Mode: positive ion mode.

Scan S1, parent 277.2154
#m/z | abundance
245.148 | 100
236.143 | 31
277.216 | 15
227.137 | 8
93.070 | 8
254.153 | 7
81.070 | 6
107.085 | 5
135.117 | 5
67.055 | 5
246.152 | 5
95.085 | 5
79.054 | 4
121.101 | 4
Composition C18H29O2+; not identified further. Much of the strong signal is not assigned to this ion. tR 5.5 min.

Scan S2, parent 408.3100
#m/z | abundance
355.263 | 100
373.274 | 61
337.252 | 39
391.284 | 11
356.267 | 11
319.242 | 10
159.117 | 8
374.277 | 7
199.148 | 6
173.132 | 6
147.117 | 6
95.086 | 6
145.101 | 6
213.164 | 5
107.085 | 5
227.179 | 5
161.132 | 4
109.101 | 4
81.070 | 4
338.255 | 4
Tentatively 7alpha-hydroxy-3-oxo-5beta-cholan-24-oate, CC(CCC(=O)O)C1CCC2C3C(O)CC4CC(=O)CCC4(C)C3CCC12C or a related isomer (C24H38O4, [M+NH4]+). tR 5.3 min.
Assigned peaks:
- 81.070 C6H9+
- 95.086 C7H11+
- 107.085 C8H11+
- 109.101 C8H13+
- 145.101 C11H13+
- 147.117 C11H15+
- 159.117 C12H15+
- 161.132 C12H17+
- 173.132 C13H17+
- 199.148 C15H19+
- 213.164 C16H21+
- 319.242 C24H31+ (H11NO4 lost)
- 337.252 C24H33O+ (H9NO3 lost)
- 355.263 C24H35O2+ (2 H2O + NH3 lost)
- 373.274 C24H37O3+ (H2O + NH3 lost)
- 391.284 C24H39O4+ (NH3 lost)
Structure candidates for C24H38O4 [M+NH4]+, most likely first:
- Apocholic acid, CC(CCC(=O)O)C1CCC2=C3CCC4CC(O)CCC4(C)C3CC(O)C21C 30%
- 7alpha-hydroxy-3-oxo-5beta-cholan-24-oate, CC(CCC(=O)O)C1CCC2C3C(O)CC4CC(=O)CCC4(C)C3CCC12C 12%
- something else 58%

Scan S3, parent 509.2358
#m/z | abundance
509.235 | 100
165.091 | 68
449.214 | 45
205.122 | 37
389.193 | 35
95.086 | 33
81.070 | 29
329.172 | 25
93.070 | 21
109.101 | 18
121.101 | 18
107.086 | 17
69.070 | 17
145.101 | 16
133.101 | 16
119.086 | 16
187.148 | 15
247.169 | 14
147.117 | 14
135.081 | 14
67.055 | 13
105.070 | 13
Ion formula probably C24H38NaO10+. tR 5.6 min.
Assigned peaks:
- 67.055 C5H7+
- 69.070 C5H9+
- 81.070 C6H9+
- 93.070 C7H9+
- 95.086 C7H11+
- 105.070 C8H9+
- 107.086 C8H11+
- 109.101 C8H13+
- 119.086 C9H11+
- 121.101 C9H13+
- 135.081 C9H11O+
- 145.101 C11H13+
- 147.117 C11H15+
- 165.091 C10H13O2+
- 187.148 C14H19+
- 205.122 C13H17O2+
- 247.169 C16H23O2+
- 329.172 C18H26NaO4+
- 389.193 C20H30NaO6+
- 449.214 C22H34NaO8+ (C2H4O2 lost)
- 509.235 C24H38NaO10+ (precursor)

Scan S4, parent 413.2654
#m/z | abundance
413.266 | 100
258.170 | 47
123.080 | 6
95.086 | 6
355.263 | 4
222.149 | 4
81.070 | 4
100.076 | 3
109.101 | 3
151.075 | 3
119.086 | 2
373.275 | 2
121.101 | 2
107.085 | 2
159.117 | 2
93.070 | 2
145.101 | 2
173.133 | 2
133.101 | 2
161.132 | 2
Ion formula probably C24H38NaO4+. This scan alone may not settle the call. tR 5.3 min.

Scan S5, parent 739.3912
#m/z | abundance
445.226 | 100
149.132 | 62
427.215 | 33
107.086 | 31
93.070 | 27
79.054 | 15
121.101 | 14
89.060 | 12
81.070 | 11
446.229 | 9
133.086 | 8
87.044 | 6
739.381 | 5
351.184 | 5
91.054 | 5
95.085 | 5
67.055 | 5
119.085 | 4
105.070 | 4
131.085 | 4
Ion formula probably C36H60NaO14+. Another ion of the same compound would help confirm this. tR 5.5 min.
Assigned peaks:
- 67.055 C5H7+
- 79.054 C6H7+
- 81.070 C6H9+
- 87.044 C4H7O2+
- 89.060 C4H9O2+
- 91.054 C7H7+
- 93.070 C7H9+
- 95.085 C7H11+
- 105.070 C8H9+
- 107.086 C8H11+
- 119.085 C9H11+
- 121.101 C9H13+
- 131.085 C10H11+
- 149.132 C11H17+
- 445.226 C18H37O12+
- 739.381 C36H60NaO14+ (precursor)

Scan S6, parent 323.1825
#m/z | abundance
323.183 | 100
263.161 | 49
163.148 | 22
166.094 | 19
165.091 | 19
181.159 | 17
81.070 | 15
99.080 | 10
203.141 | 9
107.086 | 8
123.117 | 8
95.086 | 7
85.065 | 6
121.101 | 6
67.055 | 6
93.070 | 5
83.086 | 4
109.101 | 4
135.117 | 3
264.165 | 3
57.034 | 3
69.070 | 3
C16H28NaO5+; most likely C16H28O5 as [M+Na]+. No structure assigned. tR 5.4 min.
Assigned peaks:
- 57.034 C3H5O+
- 67.055 C5H7+
- 69.070 C5H9+
- 81.070 C6H9+
- 83.086 C6H11+
- 85.065 C5H9O+
- 93.070 C7H9+
- 95.086 C7H11+
- 99.080 C6H11O+
- 107.086 C8H11+
- 109.101 C8H13+
- 121.101 C9H13+
- 123.117 C9H15+
- 135.117 C10H15+
- 163.148 C12H19+
- 165.091 C10H13O2+
- 181.159 C12H21O+
- 203.141 C12H20NaO+
- 263.161 C14H24NaO3+ (C2H4O2 lost)
- 323.183 C16H28NaO5+ (precursor)

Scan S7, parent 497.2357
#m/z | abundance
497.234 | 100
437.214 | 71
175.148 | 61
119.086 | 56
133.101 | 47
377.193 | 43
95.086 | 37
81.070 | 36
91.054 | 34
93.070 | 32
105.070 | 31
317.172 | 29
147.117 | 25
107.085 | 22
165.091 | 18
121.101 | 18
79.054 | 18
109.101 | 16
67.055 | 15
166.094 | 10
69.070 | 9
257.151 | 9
Mass differences fit C2H4O2 to 437.214, C6H12O6 to 317.172. Small ions: 147.117 C11H15+, 121.101 C9H13+, 119.086 C9H11+, 109.101 C8H13+, 107.085 C8H11+, 105.070 C8H9+, 95.086 C7H11+, 93.070 C7H9+, 91.054 C7H7+, 81.070 C6H9+, 79.054 C6H7+, 69.070 C5H9+, 67.055 C5H7+. Commonly read as 91.054 (benzyl or tropylium), though other structures fit. Formula candidates: C23H38NaO10+ (97% of fragment height). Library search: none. tR 5.6 min.

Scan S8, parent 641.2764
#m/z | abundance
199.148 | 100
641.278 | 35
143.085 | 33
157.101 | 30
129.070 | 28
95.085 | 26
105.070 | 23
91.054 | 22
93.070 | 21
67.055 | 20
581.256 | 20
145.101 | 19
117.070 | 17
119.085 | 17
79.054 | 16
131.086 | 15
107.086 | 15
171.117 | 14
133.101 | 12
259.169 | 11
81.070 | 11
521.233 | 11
Mass differences fit C2H4O2 to 581.256. Small ions: 171.117 C13H15+, 157.101 C12H13+, 145.101 C11H13+, 143.085 C11H11+, 131.086 C10H11+, 129.070 C10H9+, 119.085 C9H11+, 117.070 C9H9+, 107.086 C8H11+, 105.070 C8H9+, 95.085 C7H11+, 93.070 C7H9+, 91.054 C7H7+, 81.070 C6H9+, 79.054 C6H7+, 67.055 C5H7+. Commonly read as 91.054 (benzyl or tropylium), though other structures fit. Formula candidates: C26H45N2O16+ (100% of fragment height); C31H45O14+ (100% of fragment height). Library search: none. tR 5.6 min.

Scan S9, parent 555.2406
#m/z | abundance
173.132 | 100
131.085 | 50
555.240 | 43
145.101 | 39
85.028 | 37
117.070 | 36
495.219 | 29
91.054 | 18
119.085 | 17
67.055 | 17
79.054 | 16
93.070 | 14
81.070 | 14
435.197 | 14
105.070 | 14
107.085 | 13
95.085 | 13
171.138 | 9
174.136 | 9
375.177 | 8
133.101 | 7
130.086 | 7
C25H40NaO12+; most likely C25H40O12 as [M+Na]+. No structure assigned. Another ion of the same compound would help confirm this. tR 5.4 min.
Assigned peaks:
- 67.055 C5H7+
- 79.054 C6H7+
- 81.070 C6H9+
- 85.028 C4H5O2+
- 91.054 C7H7+
- 93.070 C7H9+
- 95.085 C7H11+
- 105.070 C8H9+
- 107.085 C8H11+
- 117.070 C9H9+
- 119.085 C9H11+
- 131.085 C10H11+
- 145.101 C11H13+
- 171.138 C10H19O2+
- 173.132 C13H17+
- 375.177 C19H28NaO6+
- 435.197 C21H32NaO8+
- 495.219 C23H36NaO10+ (C2H4O2 lost)
- 555.240 C25H40NaO12+ (precursor)

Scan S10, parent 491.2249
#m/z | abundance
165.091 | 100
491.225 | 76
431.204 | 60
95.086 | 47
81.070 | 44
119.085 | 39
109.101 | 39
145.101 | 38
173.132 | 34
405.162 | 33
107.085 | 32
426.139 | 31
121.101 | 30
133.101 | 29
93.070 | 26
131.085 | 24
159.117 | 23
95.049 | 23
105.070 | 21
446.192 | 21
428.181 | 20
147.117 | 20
C24H36NaO9+; most likely C24H36O9 as [M+Na]+. No structure assigned. tR 5.4 min.
Assigned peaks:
- 81.070 C6H9+
- 93.070 C7H9+
- 95.049 C6H7O+
- 95.086 C7H11+
- 105.070 C8H9+
- 107.085 C8H11+
- 109.101 C8H13+
- 119.085 C9H11+
- 121.101 C9H13+
- 131.085 C10H11+
- 145.101 C11H13+
- 147.117 C11H15+
- 159.117 C12H15+
- 165.091 C10H13O2+
- 173.132 C13H17+
- 431.204 C22H32NaO7+ (C2H4O2 lost)
- 446.192 C22H31NaO8+•
- 491.225 C24H36NaO9+ (precursor)

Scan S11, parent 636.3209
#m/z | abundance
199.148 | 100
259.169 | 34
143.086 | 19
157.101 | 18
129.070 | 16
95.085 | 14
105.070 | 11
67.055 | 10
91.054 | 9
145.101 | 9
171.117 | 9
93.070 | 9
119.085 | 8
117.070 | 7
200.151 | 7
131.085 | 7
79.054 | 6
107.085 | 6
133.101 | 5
Formula candidates: C29H50NO14+ (96% of fragment height). Top candidate: [M+NH4]+ of C29H46O14. Assuming C29H50NO14+: main product ions: 259.169 C17H23O2+, 199.148 C15H19+, 171.117 C13H15+, 157.101 C12H13+, 145.101 C11H13+, 143.086 C11H11+, 131.085 C10H11+, 129.070 C10H9+, 119.085 C9H11+, 117.070 C9H9+, 107.085 C8H11+, 105.070 C8H9+, 95.085 C7H11+, 93.070 C7H9+, 91.054 C7H7+, 79.054 C6H7+, 67.055 C5H7+. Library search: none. tR 5.5 min.

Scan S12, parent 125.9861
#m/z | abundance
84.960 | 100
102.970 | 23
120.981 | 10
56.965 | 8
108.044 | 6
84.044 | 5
Likely calcium adduct ion: CaC3H4NO2+. tR 5.4 min.

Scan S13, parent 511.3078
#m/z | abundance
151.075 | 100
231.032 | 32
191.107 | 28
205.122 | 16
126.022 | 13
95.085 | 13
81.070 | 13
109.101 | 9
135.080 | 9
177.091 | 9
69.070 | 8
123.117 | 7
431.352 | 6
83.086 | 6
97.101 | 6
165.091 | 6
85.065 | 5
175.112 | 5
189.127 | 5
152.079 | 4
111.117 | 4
Ion formula probably C24H47O11+. This scan alone may not settle the call. tR 5.4 min.
Assigned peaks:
- 69.070 C5H9+
- 81.070 C6H9+
- 83.086 C6H11+
- 85.065 C5H9O+
- 95.085 C7H11+
- 97.101 C7H13+
- 109.101 C8H13+
- 111.117 C8H15+
- 123.117 C9H15+
- 135.080 C9H11O+
- 151.075 C9H11O2+
- 165.091 C10H13O2+
- 175.112 C12H15O+
- 177.091 C11H13O2+
- 189.127 C13H17O+
- 191.107 C12H15O2+
- 205.122 C13H17O2+
Structure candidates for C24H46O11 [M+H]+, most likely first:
- CCCCC(CC)C(=O)OCCOCCOCCOCCOCCOCCOCCOCC(=O)O 10%
- CCCCCCCC(=O)OCCOCCOCCOCCOCCOCCOCCOCC(=O)O 8%
- something else 82%

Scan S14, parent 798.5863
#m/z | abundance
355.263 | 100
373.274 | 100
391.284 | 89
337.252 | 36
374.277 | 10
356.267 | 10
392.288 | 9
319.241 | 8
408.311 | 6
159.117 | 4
Ion formula probably C48H80NO8+. Another ion of the same compound would help confirm this. tR 5.3 min.
Assigned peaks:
- 159.117 C12H15+
- 319.241 C24H31+
- 337.252 C24H33O+
- 355.263 C24H35O2+
- 373.274 C24H37O3+
- 391.284 C24H39O4+
- 408.311 C24H42NO4+

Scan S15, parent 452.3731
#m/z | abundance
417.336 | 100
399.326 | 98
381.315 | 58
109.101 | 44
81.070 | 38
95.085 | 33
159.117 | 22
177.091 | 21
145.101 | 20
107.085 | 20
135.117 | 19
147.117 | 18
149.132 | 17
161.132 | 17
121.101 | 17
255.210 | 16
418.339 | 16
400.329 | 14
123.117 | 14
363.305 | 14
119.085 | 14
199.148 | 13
C27H50NO4+; most likely C27H46O4 as [M+NH4]+. No structure assigned. tR 5.4 min.
Assigned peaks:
- 81.070 C6H9+
- 95.085 C7H11+
- 107.085 C8H11+
- 109.101 C8H13+
- 119.085 C9H11+
- 121.101 C9H13+
- 123.117 C9H15+
- 135.117 C10H15+
- 145.101 C11H13+
- 147.117 C11H15+
- 149.132 C11H17+
- 159.117 C12H15+
- 161.132 C12H17+
- 177.091 C11H13O2+
- 199.148 C15H19+
- 363.305 C27H39+ (H11NO4 lost)
- 381.315 C27H41O+ (H9NO3 lost)
- 399.326 C27H43O2+ (2 H2O + NH3 lost)
- 417.336 C27H45O3+ (H2O + NH3 lost)
Structure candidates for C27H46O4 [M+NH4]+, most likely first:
- 3alpha,7alpha,12alpha-trihydroxy-5beta-cholestan-26-al, CC(C=O)CCCC(C)C1CCC2C3C(O)CC4CC(O)CCC4(C)C3CC(O)C12C 12%
- 5-Cholestene-3beta,7alpha,12alpha,25-tetrol, CC(CCCC(C)(C)O)C1CCC2C3C(O)C=C4CC(O)CCC4(C)C3CC(O)C12C 4%
- CC(CCC(O)C(C)(C)O)C1CCC2C3C(O)CC4CC(=O)CCC4(C)C3CCC12C 3%
- something else 81%

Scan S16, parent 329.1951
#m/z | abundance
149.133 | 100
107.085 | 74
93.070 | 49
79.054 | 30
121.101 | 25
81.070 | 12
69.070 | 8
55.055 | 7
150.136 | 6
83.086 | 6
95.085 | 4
C17H29O6+; most likely C17H28O6 as [M+H]+. No structure assigned. Class: Carboxylic acids and derivatives. tR 5.5 min.
Assigned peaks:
- 55.055 C4H7+
- 69.070 C5H9+
- 79.054 C6H7+
- 81.070 C6H9+
- 83.086 C6H11+
- 93.070 C7H9+
- 95.085 C7H11+
- 107.085 C8H11+
- 121.101 C9H13+
- 149.133 C11H17+

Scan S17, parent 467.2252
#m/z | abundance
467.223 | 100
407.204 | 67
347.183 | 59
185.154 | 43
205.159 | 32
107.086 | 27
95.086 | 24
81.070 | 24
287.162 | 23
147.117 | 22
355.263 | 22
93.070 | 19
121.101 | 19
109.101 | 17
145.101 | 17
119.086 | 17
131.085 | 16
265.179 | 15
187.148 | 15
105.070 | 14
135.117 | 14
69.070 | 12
C22H36NaO9+; most likely C22H36O9 as [M+Na]+. No structure assigned. tR 5.5 min.
Assigned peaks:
- 69.070 C5H9+
- 81.070 C6H9+
- 93.070 C7H9+
- 95.086 C7H11+
- 105.070 C8H9+
- 107.086 C8H11+
- 109.101 C8H13+
- 119.086 C9H11+
- 121.101 C9H13+
- 131.085 C10H11+
- 135.117 C10H15+
- 145.101 C11H13+
- 147.117 C11H15+
- 185.154 C11H21O2+
- 187.148 C14H19+
- 205.159 C14H21O+
- 265.179 C16H25O3+
- 287.162 C16H24NaO3+
- 347.183 C18H28NaO5+
- 407.204 C20H32NaO7+ (C2H4O2 lost)
- 467.223 C22H36NaO9+ (precursor)

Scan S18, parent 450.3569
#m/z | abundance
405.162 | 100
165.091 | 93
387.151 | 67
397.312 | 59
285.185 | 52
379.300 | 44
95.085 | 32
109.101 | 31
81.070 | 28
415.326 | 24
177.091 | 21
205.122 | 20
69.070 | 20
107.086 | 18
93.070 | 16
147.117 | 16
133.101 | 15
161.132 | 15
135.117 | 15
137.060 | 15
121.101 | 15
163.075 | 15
C27H48NO4+; most likely C27H44O4 as [M+NH4]+. No structure assigned. tR 5.5 min.
Assigned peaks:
- 69.070 C5H9+
- 81.070 C6H9+
- 93.070 C7H9+
- 95.085 C7H11+
- 107.086 C8H11+
- 109.101 C8H13+
- 121.101 C9H13+
- 135.117 C10H15+
- 137.060 C8H9O2+
- 147.117 C11H15+
- 161.132 C12H17+
- 163.075 C10H11O2+
- 165.091 C10H13O2+
- 177.091 C11H13O2+
- 205.122 C13H17O2+
- 379.300 C27H39O+ (H9NO3 lost)
- 397.312 C27H41O2+ (2 H2O + NH3 lost)
Structure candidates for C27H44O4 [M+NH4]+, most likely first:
- Calcitetrol, C=C1C(=CC=C2CCCC3(C)C2CCC3C(C)CCC(O)C(C)(C)O)CC(O)CC1O 14%
- CC(C)=CCCC(CO)C1CCC2C3=CC(O)C4(O)CC(O)CCC4(C)C3CCC21C 5%
- 2,22-dideoxyecdysone, CC(CCCC(C)(C)O)C1CCC2(O)C3=CC(=O)C4CC(O)CCC4(C)C3CCC12C 4%
- 1-alpha-25,26-dihydroxy-vitamin D3, C=C1C(=CC=C2CCCC3(C)C2CCC3C(C)CCCC(C)(O)CO)CC(O)CC1O 3%
- something else 74%

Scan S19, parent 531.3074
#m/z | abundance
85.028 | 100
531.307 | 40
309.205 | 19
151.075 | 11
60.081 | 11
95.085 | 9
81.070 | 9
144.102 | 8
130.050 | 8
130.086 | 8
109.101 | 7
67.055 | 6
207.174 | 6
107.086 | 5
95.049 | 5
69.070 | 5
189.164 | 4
Small ions: 144.102 C7H14NO2+, 130.050 C5H8NO3+, 109.101 C8H13+, 107.086 C8H11+, 95.085 C7H11+, 85.028 C4H5O2+, 81.070 C6H9+, 67.055 C5H7+, 60.081 C3H10N+. Commonly read as 85.028 (the acylcarnitine marker), though other structures fit. Formula candidates: C29H43N2O7+ (100% of fragment height); C26H47N2O7S+ (100% of fragment height). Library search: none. tR 5.4 min.

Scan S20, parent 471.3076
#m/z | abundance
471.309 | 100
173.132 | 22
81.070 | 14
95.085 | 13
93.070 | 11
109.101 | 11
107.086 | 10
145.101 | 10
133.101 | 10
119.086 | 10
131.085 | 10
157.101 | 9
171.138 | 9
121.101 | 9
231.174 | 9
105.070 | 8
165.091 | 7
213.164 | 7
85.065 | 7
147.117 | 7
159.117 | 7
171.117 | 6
Ion formula probably C27H44NaO5+. tR 5.4 min.
Assigned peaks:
- 81.070 C6H9+
- 85.065 C5H9O+
- 93.070 C7H9+
- 95.085 C7H11+
- 105.070 C8H9+
- 107.086 C8H11+
- 109.101 C8H13+
- 119.086 C9H11+
- 121.101 C9H13+
- 131.085 C10H11+
- 145.101 C11H13+
- 147.117 C11H15+
- 157.101 C12H13+
- 159.117 C12H15+
- 165.091 C10H13O2+
- 171.117 C13H15+
- 171.138 C10H19O2+
- 173.132 C13H17+
- 213.164 C16H21+
- 231.174 C16H23O+
- 471.309 C27H44NaO5+ (precursor)

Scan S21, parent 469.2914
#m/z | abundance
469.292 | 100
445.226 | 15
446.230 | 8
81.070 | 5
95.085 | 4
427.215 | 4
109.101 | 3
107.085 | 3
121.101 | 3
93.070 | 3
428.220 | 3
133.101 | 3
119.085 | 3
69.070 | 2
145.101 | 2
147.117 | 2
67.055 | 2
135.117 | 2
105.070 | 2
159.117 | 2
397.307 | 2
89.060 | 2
Ion formula probably C27H42NaO5+. Another ion of the same compound would help confirm this. tR 5.5 min.
Assigned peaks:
- 67.055 C5H7+
- 69.070 C5H9+
- 81.070 C6H9+
- 93.070 C7H9+
- 95.085 C7H11+
- 105.070 C8H9+
- 107.085 C8H11+
- 109.101 C8H13+
- 119.085 C9H11+
- 121.101 C9H13+
- 135.117 C10H15+
- 145.101 C11H13+
- 147.117 C11H15+
- 159.117 C12H15+
- 397.307 C25H42NaO2+ (C2O3 lost)
- 469.292 C27H42NaO5+ (precursor)

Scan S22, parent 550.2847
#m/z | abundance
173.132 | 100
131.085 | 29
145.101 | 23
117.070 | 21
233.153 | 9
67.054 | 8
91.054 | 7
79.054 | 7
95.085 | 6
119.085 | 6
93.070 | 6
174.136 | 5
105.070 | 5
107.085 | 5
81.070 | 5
C25H44NO12+; most likely C25H40O12 as [M+NH4]+. No structure assigned. tR 5.3 min.
Assigned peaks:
- 67.054 C5H7+
- 79.054 C6H7+
- 81.070 C6H9+
- 91.054 C7H7+
- 93.070 C7H9+
- 95.085 C7H11+
- 105.070 C8H9+
- 107.085 C8H11+
- 117.070 C9H9+
- 119.085 C9H11+
- 131.085 C10H11+
- 145.101 C11H13+
- 173.132 C13H17+
- 233.153 C15H21O2+

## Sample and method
Sample origin: Homo sapiens
Mass spectrometer: Q Exactive
Study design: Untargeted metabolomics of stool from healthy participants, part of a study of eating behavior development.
Clinical group: healthy
Material: stool
Method: C18 RP-UHPLC, Q Exactive, positive mode
Extract: ethanol-water (9:1)
Study: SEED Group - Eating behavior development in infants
Tags: Metabolomics
